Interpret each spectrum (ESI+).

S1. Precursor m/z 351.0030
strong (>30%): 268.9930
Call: Likely salt cluster ion: C8H12O8Na5+. A better scan would help confirm this. Observed at 2.7 min.

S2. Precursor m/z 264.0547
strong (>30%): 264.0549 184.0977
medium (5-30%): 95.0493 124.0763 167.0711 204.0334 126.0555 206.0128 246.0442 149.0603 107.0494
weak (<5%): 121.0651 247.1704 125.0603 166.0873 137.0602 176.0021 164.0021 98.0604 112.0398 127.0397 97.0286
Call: Tentative composition C9H14NO6S+. A better scan would help confirm this. Observed at 2.9 min.
Assigned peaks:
  264.0549: C9H14NO6S+ (precursor)
  246.0442: C9H12NO5S+ (H2O lost)
  206.0128: C6H8NO5S+ (C3H6O lost)
  204.0334: C7H10NO4S+ (C2H4O2 lost)
  184.0977: C9H14NO3+ (SO3 lost)
  176.0021: C5H6NO4S+ (C4H8O2 lost)
  167.0711: C9H11O3+ (H3NO3S lost)
  166.0873: C9H12NO2+ (H2O4S lost)
  164.0021: C4H6NO4S+
  137.0602: C8H9O2+
  127.0397: C6H7O3+
  126.0555: C6H8NO2+
  125.0603: C7H9O2+
  124.0763: C7H10NO+
  121.0651: C8H9O+
  112.0398: C5H6NO2+
  107.0494: C7H7O+
  98.0604: C5H8NO+
  97.0286: C5H5O2+
  95.0493: C6H7O+

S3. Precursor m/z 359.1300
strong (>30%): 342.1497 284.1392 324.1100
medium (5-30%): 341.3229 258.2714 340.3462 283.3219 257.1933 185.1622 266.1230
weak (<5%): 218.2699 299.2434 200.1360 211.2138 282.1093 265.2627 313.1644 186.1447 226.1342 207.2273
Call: Tentative composition C12H25N2O8S+. What was isolated is the M+2 isotope of that ion. Observed at 3.0 min.

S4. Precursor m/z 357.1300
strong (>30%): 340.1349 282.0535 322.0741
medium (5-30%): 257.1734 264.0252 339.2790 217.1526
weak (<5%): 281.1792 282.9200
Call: Tentative composition C18H22NaO6+. Much of the strong signal is not assigned to this ion. Observed at 3.0 min.

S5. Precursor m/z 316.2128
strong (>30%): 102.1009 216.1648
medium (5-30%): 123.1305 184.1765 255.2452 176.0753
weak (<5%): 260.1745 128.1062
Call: Ion formula C16H30NO5+; adduct and structure open. A better scan would help confirm this. Much of the strong signal is not assigned to this ion. Observed at 3.0 min.

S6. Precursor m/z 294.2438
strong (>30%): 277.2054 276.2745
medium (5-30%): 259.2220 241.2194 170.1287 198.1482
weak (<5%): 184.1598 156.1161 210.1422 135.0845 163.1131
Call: Tentative composition C18H32NO2+. Observed at 3.1 min.

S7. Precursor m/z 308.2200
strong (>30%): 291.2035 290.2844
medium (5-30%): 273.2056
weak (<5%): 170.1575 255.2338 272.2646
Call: Ion formula C18H30NO3+; adduct and structure open. A better scan would help confirm this. Much of the strong signal is not assigned to this ion. Observed at 3.2 min.

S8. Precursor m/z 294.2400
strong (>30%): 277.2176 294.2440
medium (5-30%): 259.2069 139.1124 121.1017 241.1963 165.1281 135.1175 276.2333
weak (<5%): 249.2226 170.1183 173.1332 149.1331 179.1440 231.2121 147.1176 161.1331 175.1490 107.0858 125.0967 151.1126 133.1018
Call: Formula: undetermined. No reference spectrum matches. Observed at 3.2 min.

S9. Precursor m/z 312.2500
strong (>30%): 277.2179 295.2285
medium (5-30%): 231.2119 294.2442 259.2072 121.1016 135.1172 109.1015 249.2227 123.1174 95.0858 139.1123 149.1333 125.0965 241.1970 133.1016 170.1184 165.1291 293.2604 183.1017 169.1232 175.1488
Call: Fragments with one fitting formula: 149.1333 C11H17+, 109.1015 C8H13+, 95.0858 C7H11+. Formula: undetermined. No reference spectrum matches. Observed at 3.3 min.

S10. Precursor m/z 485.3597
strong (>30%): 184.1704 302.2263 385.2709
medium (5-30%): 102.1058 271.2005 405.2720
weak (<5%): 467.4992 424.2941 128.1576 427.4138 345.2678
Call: Ion C26H49N2O6+, likely [M+H]+ of C26H48N2O6; structure open. A better scan would help confirm this. Observed at 3.5 min.
Chance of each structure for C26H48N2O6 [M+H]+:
  CC1(C)CC(OC(=O)CCC(=O)OC2CC(C)(C)N(CCO)C(C)(C)C2)CC(C)(C)N1CCO (18%)
  CC1(C)CC(O)CC(C)(C)N1CCOC(=O)CCC(=O)OCCN1C(C)(C)CC(O)CC1(C)C (in silico) (7%)
  CCON1C(C)(C)CC(OC(=O)CCC(=O)OC2CC(C)(C)N(OCC)C(C)(C)C2)CC1(C)C (5%)
  CC(O)N1C(C)(C)CC(OC(=O)CCC(=O)OC2CC(C)(C)N(C(C)O)C(C)(C)C2)CC1(C)C (4%)
  something else (66%)
Assigned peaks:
  385.2709: C20H37N2O5+
  271.2005: C14H27N2O3+
  184.1704: C11H22NO+

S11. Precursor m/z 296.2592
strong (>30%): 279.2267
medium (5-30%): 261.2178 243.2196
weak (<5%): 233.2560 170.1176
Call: Ion formula C18H34NO2+; adduct and structure open. A better scan would help confirm this. Much of the strong signal is not assigned to this ion. Observed at 3.5 min.

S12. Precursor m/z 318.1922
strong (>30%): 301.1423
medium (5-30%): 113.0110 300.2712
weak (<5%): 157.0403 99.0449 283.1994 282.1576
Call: Tentative composition C15H28NO6+. A better scan would help confirm this. Much of the strong signal is not assigned to this ion. Observed at 3.7 min.

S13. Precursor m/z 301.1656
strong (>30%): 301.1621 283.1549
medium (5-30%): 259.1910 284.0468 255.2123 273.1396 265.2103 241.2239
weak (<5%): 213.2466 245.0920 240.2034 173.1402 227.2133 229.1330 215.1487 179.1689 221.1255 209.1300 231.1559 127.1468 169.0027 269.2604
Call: Losses from the precursor: H2O to 283.1549. Candidate ion formulas, none certain: C16H21N4O2+, score 0.17. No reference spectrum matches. Observed at 3.7 min.

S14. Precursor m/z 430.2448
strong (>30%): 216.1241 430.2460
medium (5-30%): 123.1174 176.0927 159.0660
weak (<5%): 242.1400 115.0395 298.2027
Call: [M+H]+ of C21H35NO8, probably COC(=O)CCC(=O)OCCN1C(C)(C)CC(OC(=O)CCC(=O)OC)CC1(C)C. Class: Carboxylic acids and derivatives. Observed at 3.8 min.
Chance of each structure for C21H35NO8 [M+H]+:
  COC(=O)CCC(=O)OCCN1C(C)(C)CC(OC(=O)CCC(=O)OC)CC1(C)C (76%)
  something else (24%)
Assigned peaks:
  430.2460: C21H36NO8+ (precursor)
  242.1400: C12H20NO4+
  216.1241: C10H18NO4+
  176.0927: C7H14NO4+
  159.0660: C7H11O4+ (piece *CCOC(=O)CCC(=O)OC)
  123.1174: C9H15+

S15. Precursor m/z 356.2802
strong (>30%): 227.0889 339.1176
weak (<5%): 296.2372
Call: Ion formula C20H38NO4+; adduct and structure open. A better scan would help confirm this. Much of the strong signal is not assigned to this ion. Observed at 3.9 min.

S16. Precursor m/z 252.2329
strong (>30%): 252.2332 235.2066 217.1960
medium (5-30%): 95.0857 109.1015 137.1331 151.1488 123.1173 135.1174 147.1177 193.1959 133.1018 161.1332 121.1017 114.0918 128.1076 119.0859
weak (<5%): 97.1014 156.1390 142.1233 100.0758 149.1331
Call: Ion C16H30NO+, likely [M+H]+ of C16H29NO; structure open. Observed at 4.1 min.
Assigned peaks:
  252.2332: C16H30NO+ (precursor)
  235.2066: C16H27O+ (NH3 lost)
  217.1960: C16H25+ (H2O + NH3 lost)
  193.1959: C14H25+ (C2H5NO lost)
  156.1390: C9H18NO+ (C7H12 lost)
  151.1488: C11H19+
  149.1331: C11H17+
  142.1233: C8H16NO+
  137.1331: C10H17+
  135.1174: C10H15+
  133.1018: C10H13+
  128.1076: C7H14NO+
  123.1173: C9H15+
  121.1017: C9H13+
  119.0859: C9H11+
  114.0918: C6H12NO+
  109.1015: C8H13+
  100.0758: C5H10NO+
  97.1014: C7H13+
  95.0857: C7H11+

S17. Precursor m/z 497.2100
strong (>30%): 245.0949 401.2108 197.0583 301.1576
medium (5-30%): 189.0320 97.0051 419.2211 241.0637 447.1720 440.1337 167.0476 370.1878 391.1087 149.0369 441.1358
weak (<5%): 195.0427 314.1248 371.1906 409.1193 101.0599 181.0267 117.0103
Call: Tentative composition C21H39O9P2+. Observed at 4.2 min.
Assigned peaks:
  447.1720: C20H33O7P2+ (CH6O2 lost)
  401.2108: C20H34O6P+ (CH5O3P lost)
  301.1576: C15H26O4P+
  197.0583: C6H14O5P+
  189.0320: C7H10O4P+
  167.0476: C5H12O4P+
  149.0369: C5H10O3P+
  97.0051: CH6O3P+

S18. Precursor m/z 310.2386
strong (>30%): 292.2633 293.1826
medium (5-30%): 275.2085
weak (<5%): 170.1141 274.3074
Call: Ion formula C18H32NO3+; adduct and structure open. A better scan would help confirm this. Much of the strong signal is not assigned to this ion. Observed at 4.3 min.

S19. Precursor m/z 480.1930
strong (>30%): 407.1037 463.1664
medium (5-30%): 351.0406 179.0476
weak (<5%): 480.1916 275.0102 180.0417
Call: Losses from the precursor: NH3 to 463.1664. Candidate ion formulas, none certain: C29H26N3O4+, score 0.58; C24H31N3NaO4S+, score 0.33. Assuming C29H26N3O4+: fragment formulas: 463.1664 C29H23N2O4+, 407.1037 C25H15N2O4+. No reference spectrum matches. Observed at 4.4 min.

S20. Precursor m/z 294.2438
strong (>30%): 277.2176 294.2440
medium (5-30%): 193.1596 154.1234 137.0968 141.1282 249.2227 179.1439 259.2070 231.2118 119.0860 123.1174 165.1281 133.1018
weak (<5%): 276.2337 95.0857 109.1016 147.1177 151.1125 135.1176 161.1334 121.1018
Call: Tentatively the lipid FA 18:3;O amide (C18H31NO2, [M+H]+). Observed at 4.4 min.
Assigned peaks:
  294.2440: C18H32NO2+ (precursor)
  277.2176: C18H29O2+ (NH3 lost)
  276.2337: C18H30NO+ (H2O lost)
  259.2070: C18H27O+ (H2O + NH3 lost)
  249.2227: C17H29O+ (CH3NO lost)
  231.2118: C17H27+ (CH5NO2 lost)
  193.1596: C13H21O+
  179.1439: C12H19O+
  165.1281: C11H17O+
  154.1234: C9H16NO+
  141.1282: C9H17O+
  137.0968: C9H13O+
  133.1018: C10H13+
  123.1174: C9H15+
  119.0860: C9H11+
  95.0857: C7H11+

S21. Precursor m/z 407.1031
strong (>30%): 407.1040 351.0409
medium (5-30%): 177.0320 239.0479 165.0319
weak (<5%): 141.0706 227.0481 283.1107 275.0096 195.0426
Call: Tentative composition C16H25O8P2+. Observed at 4.4 min.
Chance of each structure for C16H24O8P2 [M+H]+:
  COP1(=O)OCC2(CO1)COP(=O)(Oc1ccc(C(C)(C)C)cc1)OC2 (in silico) (14%)
  something else (86%)
Assigned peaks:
  407.1040: C16H25O8P2+ (precursor)
  351.0409: C12H17O8P2+ (C4H8 lost)
  239.0479: C11H12O4P+
  177.0320: C6H10O4P+
  165.0319: C5H10O4P+
  141.0706: C11H9+

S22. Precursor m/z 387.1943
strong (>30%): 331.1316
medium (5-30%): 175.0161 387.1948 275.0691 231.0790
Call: Losses from the precursor: C4H8 to 331.1316. Candidate ion formulas, none certain: C19H32O6P+, score 0.23; C18H31N2O5S+, score 0.12. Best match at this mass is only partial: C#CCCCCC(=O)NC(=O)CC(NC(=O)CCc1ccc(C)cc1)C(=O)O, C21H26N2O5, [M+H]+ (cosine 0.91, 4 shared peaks). Observed at 4.5 min.

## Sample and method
MS platform: LTQ Velos ETD
Study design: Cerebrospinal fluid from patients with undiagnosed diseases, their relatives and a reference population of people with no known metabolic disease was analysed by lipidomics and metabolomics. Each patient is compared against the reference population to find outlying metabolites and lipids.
Method: LC-MS/MS lipidomics, positive mode
Run type: pooled QC
Project: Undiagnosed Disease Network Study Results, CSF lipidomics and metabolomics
